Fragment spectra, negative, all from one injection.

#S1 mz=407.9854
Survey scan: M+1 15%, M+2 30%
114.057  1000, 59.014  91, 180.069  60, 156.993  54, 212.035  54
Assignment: By mass alone: 114.057 C5H8NO2-, 59.014 C2H3O2-. Eluted at 300 s.

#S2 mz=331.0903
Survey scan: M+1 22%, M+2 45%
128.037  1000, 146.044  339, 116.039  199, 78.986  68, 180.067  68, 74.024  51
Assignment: By mass alone: 74.024 C2H4NO2-. Tentative formulas, best first: C11H15N4O8- 0.38. Eluted at 304 s.

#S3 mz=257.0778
128.036  1000 "C5H6NO3-"
Assignment: Ion formula C10H13N2O6-; adduct and structure open. Class: Carboxylic acids and derivatives. Eluted at 305 s.

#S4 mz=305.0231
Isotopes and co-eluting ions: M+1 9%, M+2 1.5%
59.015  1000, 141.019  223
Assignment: Likely salt cluster ion: C8H12O8Na3-. Eluted at 307 s.

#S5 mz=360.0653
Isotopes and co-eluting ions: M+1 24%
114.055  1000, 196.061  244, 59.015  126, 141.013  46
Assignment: Tentative formulas, best first: C16H14N3O5S- 0.54. Top candidate: [M-H]- of C16H15N3O5S. If C16H14N3O5S-: main product ions: 196.061 C9H10NO4-, 141.013 C5H5N2OS-, 114.055 C5H8NO2-, 59.015 C2H3O2-. Eluted at 307 s.

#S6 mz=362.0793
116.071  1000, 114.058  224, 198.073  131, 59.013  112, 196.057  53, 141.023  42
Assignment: By mass alone: 116.071 C5H10NO2-, 59.013 C2H3O2-. Eluted at 307 s.

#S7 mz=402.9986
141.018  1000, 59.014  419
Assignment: Likely salt cluster ion: C10H15O10Na3K-. A better scan would help confirm this. Eluted at 307 s.

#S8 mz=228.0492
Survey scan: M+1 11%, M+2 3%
74.024  1000 "C2H4NO2-", 59.014  911 "C2H3O2-", 116.033  337, 84.045  282 "C4H6NO-", 98.025  236, 72.044  146 "C3H6NO-", 146.046  132 "C5H8NO4-", 104.036  95 "C3H6NO3-", 41.004  71 "C2HO-"
Assignment: Likely formula C5H9NO2 ([M+CF3COO]-, ion C7H9F3NO4-). This ion alone may not settle the call. Eluted at 308 s.

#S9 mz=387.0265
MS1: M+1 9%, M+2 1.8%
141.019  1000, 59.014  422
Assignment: Likely salt cluster ion: C10H15O10Na4-. Eluted at 308 s.

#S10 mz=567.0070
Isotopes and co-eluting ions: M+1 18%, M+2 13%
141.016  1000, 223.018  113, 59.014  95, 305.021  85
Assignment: Likely salt cluster ion: C12H21O16PNa5-. Eluted at 308 s.

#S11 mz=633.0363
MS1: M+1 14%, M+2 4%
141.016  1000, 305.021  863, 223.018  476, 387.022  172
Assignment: Likely salt cluster ion: C16H24O16Na7-. Eluted at 308 s.

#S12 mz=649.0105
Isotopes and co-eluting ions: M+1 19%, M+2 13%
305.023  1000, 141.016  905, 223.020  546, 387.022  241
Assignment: Likely salt cluster ion: C14H24O18PNa6-. Eluted at 308 s.

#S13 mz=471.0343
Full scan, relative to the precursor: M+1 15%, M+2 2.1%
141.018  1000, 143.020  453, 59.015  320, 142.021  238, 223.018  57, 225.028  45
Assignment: By mass alone: 59.015 C2H3O2-. Tentative formulas, best first: C12H17N4O12P2- 0.31. Eluted at 309 s.

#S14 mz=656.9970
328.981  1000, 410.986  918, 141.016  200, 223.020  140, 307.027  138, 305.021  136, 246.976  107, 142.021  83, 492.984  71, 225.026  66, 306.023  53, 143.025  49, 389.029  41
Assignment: Likely salt cluster ion: C12H20N2O19Na7-. Eluted at 309 s.

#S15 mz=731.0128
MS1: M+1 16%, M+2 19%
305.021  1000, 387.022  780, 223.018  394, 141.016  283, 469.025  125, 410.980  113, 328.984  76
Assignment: Likely salt cluster ion: C16H27O20PNa7-. Eluted at 309 s.

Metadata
Organism: Homo sapiens
MS platform: ABI Sciex 6600 TripleTOF
Preparation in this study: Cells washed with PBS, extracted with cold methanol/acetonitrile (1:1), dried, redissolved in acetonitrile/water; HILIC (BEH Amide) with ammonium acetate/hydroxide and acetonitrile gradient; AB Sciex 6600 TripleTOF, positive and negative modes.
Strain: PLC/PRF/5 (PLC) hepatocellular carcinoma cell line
Material: Cultured cells
Genotype: wild type
Sample: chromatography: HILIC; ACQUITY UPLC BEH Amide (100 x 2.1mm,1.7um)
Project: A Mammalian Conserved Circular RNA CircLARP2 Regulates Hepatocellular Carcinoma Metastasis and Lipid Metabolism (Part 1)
